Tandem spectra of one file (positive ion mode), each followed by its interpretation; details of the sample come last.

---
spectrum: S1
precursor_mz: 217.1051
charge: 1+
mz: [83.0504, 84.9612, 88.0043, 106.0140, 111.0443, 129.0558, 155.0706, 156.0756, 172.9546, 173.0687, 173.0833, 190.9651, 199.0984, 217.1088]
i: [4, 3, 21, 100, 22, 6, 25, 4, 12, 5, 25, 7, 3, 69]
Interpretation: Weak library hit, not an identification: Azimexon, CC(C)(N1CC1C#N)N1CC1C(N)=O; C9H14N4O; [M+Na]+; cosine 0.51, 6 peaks. It comes off at 4.4 min.

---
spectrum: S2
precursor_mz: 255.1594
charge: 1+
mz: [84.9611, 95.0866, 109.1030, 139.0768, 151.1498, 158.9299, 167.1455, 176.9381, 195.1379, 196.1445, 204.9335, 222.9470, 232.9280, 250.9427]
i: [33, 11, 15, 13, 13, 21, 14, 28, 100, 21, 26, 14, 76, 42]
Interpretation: Ion formula C14H23O4+; adduct and structure open. A better scan would help confirm this. Much of the strong signal is not assigned to this ion. It comes off at 4.2 min.

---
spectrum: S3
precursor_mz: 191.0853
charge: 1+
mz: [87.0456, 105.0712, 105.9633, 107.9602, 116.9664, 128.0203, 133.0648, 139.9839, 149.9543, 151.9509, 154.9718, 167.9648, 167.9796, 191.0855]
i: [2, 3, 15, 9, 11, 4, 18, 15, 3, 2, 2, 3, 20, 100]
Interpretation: Tentative composition C15H11+. May be an in-source fragment. It comes off at 3.9 min.

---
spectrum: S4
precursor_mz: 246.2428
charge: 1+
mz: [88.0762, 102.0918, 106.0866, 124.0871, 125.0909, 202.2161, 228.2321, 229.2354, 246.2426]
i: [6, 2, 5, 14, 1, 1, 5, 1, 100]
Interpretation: Ion formula C14H32NO2+; adduct and structure open. Class: Fatty Acyls. (p = 0.99). It comes off at 3.7 min.
Peak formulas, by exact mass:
- 246.2426 C14H32NO2+ (precursor)
- 228.2321 C14H30NO+ loss of H2O
- 202.2161 C12H28NO+ loss of C2H4O

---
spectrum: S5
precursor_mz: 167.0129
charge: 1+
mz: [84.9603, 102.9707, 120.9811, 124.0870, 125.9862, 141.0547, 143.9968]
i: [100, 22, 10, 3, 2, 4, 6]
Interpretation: Reads as inorganic or metal-containing ion. (p = 0.80). It comes off at 4.5 min.

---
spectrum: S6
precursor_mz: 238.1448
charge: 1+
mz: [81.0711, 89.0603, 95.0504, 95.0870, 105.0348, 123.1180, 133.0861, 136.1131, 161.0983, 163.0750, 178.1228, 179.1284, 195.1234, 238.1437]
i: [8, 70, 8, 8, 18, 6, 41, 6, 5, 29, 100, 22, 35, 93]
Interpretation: Tentative composition C13H20NO3+. (p = 0.58). It comes off at 4.1 min.
Peak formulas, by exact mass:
- 238.1437 C13H20NO3+ (precursor)
- 178.1228 C11H16NO+ loss of C2H4O2
- 163.0750 C10H11O2+ loss of C3H9NO
- 136.1131 C9H14N+
- 123.1180 C9H15+

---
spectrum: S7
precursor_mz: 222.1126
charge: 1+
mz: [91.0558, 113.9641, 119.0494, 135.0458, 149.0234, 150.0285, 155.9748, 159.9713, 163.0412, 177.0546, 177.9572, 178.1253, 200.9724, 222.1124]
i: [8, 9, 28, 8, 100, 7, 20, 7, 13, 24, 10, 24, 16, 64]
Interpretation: Tentative composition C12H16NO3+. A better scan would help confirm this. (p = 0.88). It comes off at 4.4 min.
Peak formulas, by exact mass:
- 222.1124 C12H16NO3+ (precursor)
- 177.0546 C10H9O3+ loss of C2H7N
- 149.0234 C8H5O3+ loss of C4H11N
- 119.0494 C8H7O+

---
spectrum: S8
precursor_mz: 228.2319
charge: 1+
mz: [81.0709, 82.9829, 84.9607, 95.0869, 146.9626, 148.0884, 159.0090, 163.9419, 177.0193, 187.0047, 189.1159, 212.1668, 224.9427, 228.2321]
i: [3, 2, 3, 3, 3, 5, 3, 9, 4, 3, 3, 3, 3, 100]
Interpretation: Tentative composition C14H30NO+. A better scan would help confirm this. It comes off at 3.5 min.

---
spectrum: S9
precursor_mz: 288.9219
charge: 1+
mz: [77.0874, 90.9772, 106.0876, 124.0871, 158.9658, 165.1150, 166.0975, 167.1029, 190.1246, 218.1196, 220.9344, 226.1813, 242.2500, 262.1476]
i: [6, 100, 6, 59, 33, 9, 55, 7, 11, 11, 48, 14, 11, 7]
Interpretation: Reads as inorganic or metal-containing ion. (p = 0.80). It comes off at 4.6 min.

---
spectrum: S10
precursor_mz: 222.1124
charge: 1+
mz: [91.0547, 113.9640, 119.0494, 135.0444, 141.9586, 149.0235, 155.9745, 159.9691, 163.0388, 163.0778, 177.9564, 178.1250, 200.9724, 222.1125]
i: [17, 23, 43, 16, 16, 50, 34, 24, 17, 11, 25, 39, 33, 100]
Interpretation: Tentative composition C12H16NO3+. It comes off at 4.1 min.

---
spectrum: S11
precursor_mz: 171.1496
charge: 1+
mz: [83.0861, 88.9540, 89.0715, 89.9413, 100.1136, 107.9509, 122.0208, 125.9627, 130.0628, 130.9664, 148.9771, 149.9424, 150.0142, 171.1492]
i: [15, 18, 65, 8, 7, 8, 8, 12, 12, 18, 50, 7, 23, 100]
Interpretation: Ion formula C9H19N2O+; adduct and structure open. A better scan would help confirm this. It comes off at 3.5 min.

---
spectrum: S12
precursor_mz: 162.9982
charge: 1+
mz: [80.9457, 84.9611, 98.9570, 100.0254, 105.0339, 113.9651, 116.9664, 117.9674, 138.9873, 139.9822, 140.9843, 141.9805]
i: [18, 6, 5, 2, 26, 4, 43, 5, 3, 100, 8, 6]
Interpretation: Reads as inorganic or metal-containing ion. (p = 0.80). It comes off at 3.5 min.

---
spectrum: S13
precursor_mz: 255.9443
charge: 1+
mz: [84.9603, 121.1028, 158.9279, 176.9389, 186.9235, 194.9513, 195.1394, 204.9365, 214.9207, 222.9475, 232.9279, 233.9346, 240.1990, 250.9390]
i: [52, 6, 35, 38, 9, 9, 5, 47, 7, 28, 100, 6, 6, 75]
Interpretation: Reads as inorganic or metal-containing ion. (p = 0.80). It comes off at 3.6 min.

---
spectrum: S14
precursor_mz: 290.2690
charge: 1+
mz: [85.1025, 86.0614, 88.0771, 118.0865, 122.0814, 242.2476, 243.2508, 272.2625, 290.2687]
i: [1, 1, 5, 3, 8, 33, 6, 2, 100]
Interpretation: Likely formula C16H35NO3 ([M+H]+, ion C16H36NO3+). Class: Organonitrogen compounds. (p = 0.81). It comes off at 4.4 min.
Chance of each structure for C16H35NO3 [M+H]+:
- N,N-bis(2-hydroxyethyl)dodecan-1-amine oxide, CCCCCCCCCCCC[N+]([O-])(CCO)CCO (0.46)
- something else (0.54)
Peak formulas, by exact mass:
- 290.2687 C16H36NO3+ (precursor)
- 242.2476 C15H32NO+ loss of CH4O2
- 122.0814 C4H12NO3+
- 118.0865 C5H12NO2+

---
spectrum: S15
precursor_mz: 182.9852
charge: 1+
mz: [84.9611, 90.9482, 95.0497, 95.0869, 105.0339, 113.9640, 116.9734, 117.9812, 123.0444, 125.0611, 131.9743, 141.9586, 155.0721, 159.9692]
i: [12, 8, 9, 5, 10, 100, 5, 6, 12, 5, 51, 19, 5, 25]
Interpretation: Reads as inorganic or metal-containing ion. (p = 0.80). It comes off at 4.4 min.

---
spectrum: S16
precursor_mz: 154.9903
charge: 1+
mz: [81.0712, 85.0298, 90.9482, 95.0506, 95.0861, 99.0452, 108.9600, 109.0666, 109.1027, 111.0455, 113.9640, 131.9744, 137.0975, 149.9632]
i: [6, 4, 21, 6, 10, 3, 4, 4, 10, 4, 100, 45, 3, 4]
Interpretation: Likely iron adduct ion: FeC4H7N2O+. (p = 0.92). It comes off at 3.5 min.

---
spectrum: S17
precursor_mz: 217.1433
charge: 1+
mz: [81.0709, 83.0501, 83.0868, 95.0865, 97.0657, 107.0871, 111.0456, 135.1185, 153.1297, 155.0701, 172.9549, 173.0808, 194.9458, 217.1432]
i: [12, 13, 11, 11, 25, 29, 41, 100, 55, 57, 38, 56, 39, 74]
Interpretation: Ion formula C11H21O4+; adduct and structure open. A better scan would help confirm this. It comes off at 3.6 min.

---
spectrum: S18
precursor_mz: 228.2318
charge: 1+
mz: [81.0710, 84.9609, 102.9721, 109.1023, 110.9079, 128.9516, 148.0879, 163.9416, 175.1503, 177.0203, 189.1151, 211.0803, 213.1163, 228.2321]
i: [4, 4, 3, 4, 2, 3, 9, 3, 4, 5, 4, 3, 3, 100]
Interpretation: Ion formula C14H30NO+; adduct and structure open. A better scan would help confirm this. It comes off at 3.9 min.

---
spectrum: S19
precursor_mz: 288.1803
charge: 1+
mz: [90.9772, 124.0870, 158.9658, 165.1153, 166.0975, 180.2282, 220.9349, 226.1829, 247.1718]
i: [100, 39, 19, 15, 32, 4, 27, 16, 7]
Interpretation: Fragments with one fitting formula: 166.0975 C8H12N3O+, 124.0870 C6H10N3+. It comes off at 4.2 min.

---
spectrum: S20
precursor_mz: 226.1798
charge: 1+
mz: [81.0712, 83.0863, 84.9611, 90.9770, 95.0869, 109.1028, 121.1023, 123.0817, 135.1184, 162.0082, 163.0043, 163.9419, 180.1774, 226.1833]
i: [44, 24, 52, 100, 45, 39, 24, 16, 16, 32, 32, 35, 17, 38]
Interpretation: Tentative composition C13H24NO2+. A better scan would help confirm this. Much of the strong signal is not assigned to this ion. It comes off at 3.9 min.

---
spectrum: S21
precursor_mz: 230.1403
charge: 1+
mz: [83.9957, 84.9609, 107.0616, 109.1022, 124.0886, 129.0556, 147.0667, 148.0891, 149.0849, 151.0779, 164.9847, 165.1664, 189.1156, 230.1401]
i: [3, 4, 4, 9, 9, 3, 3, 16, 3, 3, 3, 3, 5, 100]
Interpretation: Ion formula C12H16N5+; adduct and structure open. A better scan would help confirm this. It comes off at 4.5 min.

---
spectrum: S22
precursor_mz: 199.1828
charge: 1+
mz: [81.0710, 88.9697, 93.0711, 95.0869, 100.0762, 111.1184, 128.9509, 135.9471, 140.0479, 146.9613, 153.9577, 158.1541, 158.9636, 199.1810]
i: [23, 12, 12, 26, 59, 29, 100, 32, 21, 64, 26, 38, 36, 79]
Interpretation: Fragments with one fitting formula: 100.0762 C5H10NO+. It comes off at 4.6 min.

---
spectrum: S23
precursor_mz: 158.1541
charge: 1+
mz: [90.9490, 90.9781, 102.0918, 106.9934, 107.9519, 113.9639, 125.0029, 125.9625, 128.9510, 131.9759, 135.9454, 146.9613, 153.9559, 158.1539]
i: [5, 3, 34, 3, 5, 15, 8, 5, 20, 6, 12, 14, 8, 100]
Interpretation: Tentative composition C9H20NO+. It comes off at 4.5 min.

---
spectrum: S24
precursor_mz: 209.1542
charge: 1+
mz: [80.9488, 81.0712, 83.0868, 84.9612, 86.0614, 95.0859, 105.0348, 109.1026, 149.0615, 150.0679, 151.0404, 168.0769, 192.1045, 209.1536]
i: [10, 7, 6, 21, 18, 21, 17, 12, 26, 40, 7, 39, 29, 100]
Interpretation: Tentative composition C13H21O2+. A better scan would help confirm this. It comes off at 4.6 min.

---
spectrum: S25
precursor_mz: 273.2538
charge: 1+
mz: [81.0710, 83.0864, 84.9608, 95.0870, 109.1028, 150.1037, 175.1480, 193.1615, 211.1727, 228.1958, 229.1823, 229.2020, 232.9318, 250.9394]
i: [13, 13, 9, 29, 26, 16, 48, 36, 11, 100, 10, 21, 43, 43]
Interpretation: Precursor loses C2H7N to 228.1958. It comes off at 4.1 min.

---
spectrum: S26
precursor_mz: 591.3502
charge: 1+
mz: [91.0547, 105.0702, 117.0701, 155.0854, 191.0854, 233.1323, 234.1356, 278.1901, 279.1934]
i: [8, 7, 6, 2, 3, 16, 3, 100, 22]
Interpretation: Fragments with one fitting formula: 117.0701 C9H9+, 105.0702 C8H9+, 91.0547 C7H7+. Formula candidates: C29H55N2O6S2+ (100% of fragment height). It comes off at 3.8 min.

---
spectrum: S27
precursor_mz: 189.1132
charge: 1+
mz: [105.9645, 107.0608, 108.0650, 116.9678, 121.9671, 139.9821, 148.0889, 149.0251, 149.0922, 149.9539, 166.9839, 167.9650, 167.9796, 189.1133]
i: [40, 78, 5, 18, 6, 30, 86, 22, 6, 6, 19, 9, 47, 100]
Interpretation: Tentative composition C10H13N4+. This spectrum alone may not be enough to confirm it. Much of the strong signal is not assigned to this ion. It comes off at 4.5 min.

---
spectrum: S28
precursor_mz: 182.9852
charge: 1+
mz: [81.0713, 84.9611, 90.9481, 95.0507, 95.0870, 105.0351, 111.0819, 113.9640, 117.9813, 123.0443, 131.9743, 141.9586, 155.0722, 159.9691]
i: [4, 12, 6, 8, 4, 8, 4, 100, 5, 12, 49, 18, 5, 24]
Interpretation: Reads as inorganic or metal-containing ion. (p = 0.80). It comes off at 4.0 min.

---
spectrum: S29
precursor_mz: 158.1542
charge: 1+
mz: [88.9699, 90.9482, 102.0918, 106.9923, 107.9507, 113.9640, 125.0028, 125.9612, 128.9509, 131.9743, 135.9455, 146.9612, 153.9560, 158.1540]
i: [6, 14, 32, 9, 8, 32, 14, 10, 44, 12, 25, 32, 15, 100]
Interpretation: Tentative composition C9H20NO+. Much of the strong signal is not assigned to this ion. It comes off at 3.9 min.

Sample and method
Acquired on: Q Exactive
Preparation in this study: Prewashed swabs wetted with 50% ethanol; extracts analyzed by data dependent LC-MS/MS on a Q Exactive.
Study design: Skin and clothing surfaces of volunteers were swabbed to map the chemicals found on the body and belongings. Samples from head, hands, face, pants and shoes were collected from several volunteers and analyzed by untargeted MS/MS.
This injection: run type: pooled QC
Data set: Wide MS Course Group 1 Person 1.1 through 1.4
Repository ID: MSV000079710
